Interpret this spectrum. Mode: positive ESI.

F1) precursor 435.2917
95.087  4 = C7H11+, 111.082  3, 121.041  16, 139.052  100, 140.056  9, 141.128  6 = C9H17O+, 149.135  4 = C11H17+, 417.280  5 = C27H38NaO2+, 433.259  15, 435.289  64 = precursor
Call: Ion formula probably C27H40NaO3+. Another ion of the same compound would help confirm this. Confidence 0.67. Retention time: 328 s.

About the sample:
Source: Homo sapiens
Acquired on: maXis
Preparation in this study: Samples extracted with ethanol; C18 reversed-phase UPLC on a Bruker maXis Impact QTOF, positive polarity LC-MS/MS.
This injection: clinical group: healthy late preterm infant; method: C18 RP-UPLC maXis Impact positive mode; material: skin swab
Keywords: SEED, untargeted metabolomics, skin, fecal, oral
